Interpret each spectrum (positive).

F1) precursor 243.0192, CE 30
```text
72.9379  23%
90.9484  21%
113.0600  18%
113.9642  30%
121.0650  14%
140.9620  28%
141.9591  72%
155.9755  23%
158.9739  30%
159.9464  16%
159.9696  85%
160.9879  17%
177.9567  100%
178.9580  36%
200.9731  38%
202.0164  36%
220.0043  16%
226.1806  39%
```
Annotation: Reads as inorganic or metal-containing ion. Confidence 0.80. RT 47.3 min.

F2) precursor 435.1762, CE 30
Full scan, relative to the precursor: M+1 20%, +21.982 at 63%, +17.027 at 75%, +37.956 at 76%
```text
57.0344  35% <C3H5O+>
70.9333  23%
75.0446  81% <C3H7O2+>
93.0553  100% <C3H9O3+>
132.0447  75% <C8H6NO+>
225.1037  25% <C14H13N2O+>
```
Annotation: Ion formula probably C21H27N2O8+. Confidence 0.63. RT 47.3 min.
Candidates for C21H26N2O8 [M+H]+, with the chance of each: O=C(Nc1ccc(Cc2ccc(NC(=O)OCC(O)CO)cc2)cc1)OCC(O)CO (in silico), p=18%; other, p=82%

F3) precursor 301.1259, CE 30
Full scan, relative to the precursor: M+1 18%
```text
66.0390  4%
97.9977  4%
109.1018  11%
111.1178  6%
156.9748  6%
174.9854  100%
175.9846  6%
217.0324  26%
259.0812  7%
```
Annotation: Candidate ion formulas, none certain: C12H22NaO7+ (score 0.52, explains 71%); C18H21O2S+ (score 0.33, explains 57%). If right, neutral C12H22O7, [M+Na]+. Under C12H22NaO7+: fragment formulas: 217.0324 C6H10NaO7+, 174.9854 C3H4NaO7+, 156.9748 C3H2NaO6+, 111.1178 C8H15+, 109.1018 C8H13+. RT 47.3 min.

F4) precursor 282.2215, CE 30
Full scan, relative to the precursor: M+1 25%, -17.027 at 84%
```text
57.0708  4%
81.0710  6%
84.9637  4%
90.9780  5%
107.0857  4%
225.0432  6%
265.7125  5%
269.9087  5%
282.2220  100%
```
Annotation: Ion formula probably C20H28N+. RT 47.3 min.

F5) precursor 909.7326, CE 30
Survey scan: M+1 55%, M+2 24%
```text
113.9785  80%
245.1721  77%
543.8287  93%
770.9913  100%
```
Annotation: The ion is C56H102KO6+. Another ion of the same compound would help confirm this. Some main peaks are unassigned, so the spectrum may be mixed. RT 47.4 min.

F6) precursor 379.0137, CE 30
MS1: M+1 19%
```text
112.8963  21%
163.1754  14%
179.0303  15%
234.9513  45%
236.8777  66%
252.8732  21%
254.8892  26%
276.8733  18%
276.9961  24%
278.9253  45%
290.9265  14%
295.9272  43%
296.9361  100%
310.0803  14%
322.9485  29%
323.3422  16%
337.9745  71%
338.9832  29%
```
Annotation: Reads as inorganic or metal-containing ion. Confidence 0.80. RT 47.4 min.

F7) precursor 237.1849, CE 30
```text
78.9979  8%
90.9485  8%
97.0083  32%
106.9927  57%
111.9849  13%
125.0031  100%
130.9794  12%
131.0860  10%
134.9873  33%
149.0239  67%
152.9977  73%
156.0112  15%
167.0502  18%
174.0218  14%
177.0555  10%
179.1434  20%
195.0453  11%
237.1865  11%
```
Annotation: Ion formula probably C15H25O2+. This spectrum alone may not be enough to confirm it. Some main peaks are unassigned, so the spectrum may be mixed. The spectrum may be mixed. RT 47.5 min.

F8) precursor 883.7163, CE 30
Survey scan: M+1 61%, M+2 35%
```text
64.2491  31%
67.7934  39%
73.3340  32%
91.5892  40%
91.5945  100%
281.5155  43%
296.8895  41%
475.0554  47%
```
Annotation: Ion formula probably C54H100KO6+. Another ion of the same compound would help confirm this. Some main peaks are unassigned, so the spectrum may be mixed. RT 47.5 min.

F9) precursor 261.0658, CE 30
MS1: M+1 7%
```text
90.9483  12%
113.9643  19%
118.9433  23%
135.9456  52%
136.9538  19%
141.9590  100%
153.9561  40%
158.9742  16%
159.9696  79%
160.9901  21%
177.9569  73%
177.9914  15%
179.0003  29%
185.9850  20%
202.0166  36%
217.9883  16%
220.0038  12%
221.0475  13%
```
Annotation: Likely iron adduct ion: FeC9H19NO4+. Confidence 0.83. RT 47.5 min.

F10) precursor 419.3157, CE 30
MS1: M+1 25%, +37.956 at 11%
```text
57.0707  32% <C4H9+>
71.0864  70% <C5H11+>
85.1018  23% <C6H13+>
112.9827  9%
149.0237  100% <C8H5O3+>
152.0285  9%
```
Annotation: Ion C26H43O4+, likely [M+H]+ of C26H42O4; structure open. Likely class: Benzene and substituted derivatives. Confidence 0.98. RT 47.5 min.
Candidates for C26H42O4 [M+H]+, with the chance of each: Diisononyl phthalate, CC(C)CCCCCCOC(=O)c1ccccc1C(=O)OCCCCCCC(C)C, p=30%; Bis(3,5,5-trimethylhexyl) phthalate, CC(CCOC(=O)c1ccccc1C(=O)OCCC(C)CC(C)(C)C)CC(C)(C)C, p=5%; bis(2,4-dimethylheptyl) benzene-1,2-dicarboxylate, CCCC(C)CC(C)COC(=O)c1ccccc1C(=O)OCC(C)CC(C)CCC, p=3%; other, p=62%

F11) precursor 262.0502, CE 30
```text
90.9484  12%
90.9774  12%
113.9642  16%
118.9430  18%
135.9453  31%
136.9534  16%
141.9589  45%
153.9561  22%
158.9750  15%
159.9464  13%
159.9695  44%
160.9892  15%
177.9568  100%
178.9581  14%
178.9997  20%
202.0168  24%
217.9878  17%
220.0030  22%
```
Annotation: Reads as inorganic or metal-containing ion. Confidence 0.80. RT 47.5 min.

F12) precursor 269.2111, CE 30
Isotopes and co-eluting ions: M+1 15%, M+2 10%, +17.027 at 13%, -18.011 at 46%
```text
57.0708  15% <C4H9+>
59.0500  14% <C3H7O+>
85.0652  21% <C5H9O+>
90.9481  15%
108.0962  15%
109.1014  17% <C8H13+>
125.0966  100% <C8H13O+>
126.1044  22%
127.1117  19% <C8H15O+>
130.9794  18%
148.9899  15%
184.9693  36%
195.1386  25% <C12H19O2+ (loss of C4H10O)>
251.2007  68% <C16H27O2+ (loss of H2O)>
269.2118  45% <precursor>
```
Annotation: Tentatively 2,2,4-Trimethyl-1,3-pentadienol diisobutyrate, CC(C)C(=O)OCC(C)(C)C(OC(=O)C(C)C)C(C)C (C16H30O4, [M+H-H2O]+). Another ion of the same compound would help confirm this. Confidence 0.54. RT 47.6 min.

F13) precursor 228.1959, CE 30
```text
67.0549  14% <C5H7+>
81.0709  37% <C6H9+>
83.0862  32% <C6H11+>
84.9605  100%
95.0863  63% <C7H11+>
97.1016  24% <C7H13+>
102.9708  17%
109.1017  47% <C8H13+>
111.0807  17% <C7H11O+>
116.9524  23%
117.9600  17%
119.9755  17%
123.1173  30% <C9H15+>
133.1016  16% <C10H13+ (loss of C3H13NO2)>
143.9975  16%
163.0283  21%
163.9656  33%
175.1485  44% <C13H19+ (loss of 2 H2O + NH3)>
```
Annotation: The ion is C13H26NO2+. Confidence 1.00. The spectrum may be mixed. RT 47.6 min.

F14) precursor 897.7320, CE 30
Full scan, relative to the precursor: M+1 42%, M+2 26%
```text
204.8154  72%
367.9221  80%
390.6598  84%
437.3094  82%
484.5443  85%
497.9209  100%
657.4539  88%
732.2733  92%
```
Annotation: The ion is C55H102KO6+. Another ion of the same compound would help confirm this. Some main peaks are unassigned, so the spectrum may be mixed. RT 47.6 min.

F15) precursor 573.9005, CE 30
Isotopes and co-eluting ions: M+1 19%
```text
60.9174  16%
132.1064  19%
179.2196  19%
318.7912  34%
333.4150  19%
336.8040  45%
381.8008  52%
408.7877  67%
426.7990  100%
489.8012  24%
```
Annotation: Reads as inorganic or metal-containing ion. Confidence 0.80. RT 47.6 min.

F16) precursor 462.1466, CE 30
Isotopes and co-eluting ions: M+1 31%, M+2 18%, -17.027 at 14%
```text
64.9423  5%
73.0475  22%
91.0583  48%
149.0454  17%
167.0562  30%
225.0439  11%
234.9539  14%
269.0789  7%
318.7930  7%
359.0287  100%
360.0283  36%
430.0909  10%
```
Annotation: Reads as siloxane background ion. Confidence 0.95. RT 47.7 min.

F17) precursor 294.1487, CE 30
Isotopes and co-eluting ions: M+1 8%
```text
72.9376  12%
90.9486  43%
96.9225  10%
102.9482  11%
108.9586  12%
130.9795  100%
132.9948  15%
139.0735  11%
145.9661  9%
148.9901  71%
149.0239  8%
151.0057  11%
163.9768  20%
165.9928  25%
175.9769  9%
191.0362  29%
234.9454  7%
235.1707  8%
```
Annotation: Likely iron adduct ion: FeC12H30O4+. Confidence 0.83. RT 47.7 min.

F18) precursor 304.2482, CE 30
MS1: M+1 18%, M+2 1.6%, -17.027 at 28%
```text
69.0708  28% <C5H9+>
111.1175  100% <C8H15+>
112.1208  8%
199.1696  7% <C12H23O2+>
```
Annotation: Likely 2,2,4-Trimethyl-1,3-pentadienol diisobutyrate, CC(C)C(=O)OCC(C)(C)C(OC(=O)C(C)C)C(C)C (C16H30O4, [M+NH4]+). Confidence 0.87. RT 47.8 min.
Candidates for C16H30O4 [M+NH4]+, with the chance of each: 2,2,4-Trimethyl-1,3-pentadienol diisobutyrate, CC(C)C(=O)OCC(C)(C)C(OC(=O)C(C)C)C(C)C, p=87%; (3-butanoyloxy-2,2,4-trimethylpentyl) butanoate, CCCC(=O)OCC(C)(C)C(OC(=O)CCC)C(C)C, p=4%; other, p=9%

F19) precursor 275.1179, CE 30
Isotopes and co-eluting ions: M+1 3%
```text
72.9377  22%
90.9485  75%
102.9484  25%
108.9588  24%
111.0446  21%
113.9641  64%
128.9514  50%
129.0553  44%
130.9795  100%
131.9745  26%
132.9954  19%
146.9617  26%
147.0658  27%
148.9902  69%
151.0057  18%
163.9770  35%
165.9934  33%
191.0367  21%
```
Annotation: Likely iron adduct ion: FeC11H25NO3+. Confidence 0.91. RT 47.8 min.

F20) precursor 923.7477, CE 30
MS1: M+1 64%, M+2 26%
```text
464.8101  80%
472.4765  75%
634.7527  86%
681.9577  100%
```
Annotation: The ion is C57H104KO6+. Another ion of the same compound would help confirm this. Some main peaks are unassigned, so the spectrum may be mixed. RT 47.8 min.

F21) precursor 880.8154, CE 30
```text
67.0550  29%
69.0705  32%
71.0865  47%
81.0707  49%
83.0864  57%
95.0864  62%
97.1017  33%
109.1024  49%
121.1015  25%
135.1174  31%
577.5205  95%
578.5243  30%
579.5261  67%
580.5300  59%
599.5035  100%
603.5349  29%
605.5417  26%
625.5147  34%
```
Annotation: No confident match or formula. RT 47.8 min.

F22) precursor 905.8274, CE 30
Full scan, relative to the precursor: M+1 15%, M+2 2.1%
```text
67.0552  24% <C5H7+>
69.0709  32% <C5H9+>
81.0708  43% <C6H9+>
83.0865  41% <C6H11+>
95.0863  50% <C7H11+>
96.0896  13%
97.1020  26% <C7H13+>
109.1019  27% <C8H13+>
111.1176  15% <C8H15+>
121.1018  28% <C9H13+>
135.1174  31% <C10H15+>
136.1206  13%
265.2534  20% <C18H33O+>
266.2563  20%
603.5333  18% <C34H71N2O6+>
604.5399  68%
605.5431  100%
606.5457  37%
```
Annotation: Ion formula probably C56H109N2O6+. Another ion of the same compound would help confirm this. Confidence 0.84. RT 47.9 min.

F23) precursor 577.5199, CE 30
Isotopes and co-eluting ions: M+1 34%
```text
57.0710  79% <C4H9+>
71.0862  65% <C5H11+>
81.0711  84% <C6H9+>
83.0865  54% <C6H11+>
95.0863  100% <C7H11+>
99.8613  54%
107.8997  48%
412.0691  64%
420.0603  58%
458.1270  55%
463.9843  54%
```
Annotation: Ion formula probably C37H69O4+. RT 47.9 min.

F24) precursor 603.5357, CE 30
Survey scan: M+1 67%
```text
52.0196  37%
69.0708  77% <C5H9+>
83.0862  64% <C6H11+>
95.0863  100% <C7H11+>
97.1023  56% <C7H13+>
109.1021  80% <C8H13+>
119.0018  40%
121.1021  94% <C9H13+>
213.1774  49%
468.8732  57%
```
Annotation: Ion C39H71O4+, likely [M+H-H2O]+ of C39H72O5; structure open. A better scan would help confirm this. Confidence 0.88. RT 47.9 min.

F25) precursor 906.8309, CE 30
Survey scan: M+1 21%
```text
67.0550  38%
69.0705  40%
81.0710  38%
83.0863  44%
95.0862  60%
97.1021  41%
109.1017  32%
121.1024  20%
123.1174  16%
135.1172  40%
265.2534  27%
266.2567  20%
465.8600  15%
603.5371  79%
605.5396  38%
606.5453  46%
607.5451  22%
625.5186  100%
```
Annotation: No confident match or formula. RT 47.9 min.

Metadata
Source given for the study: Reticulitermes speratus
Instrument: Q Exactive
Sample: isolate: SMC_MT552; organism: Reticulitermes speratus; tissue: Soldier midgut content
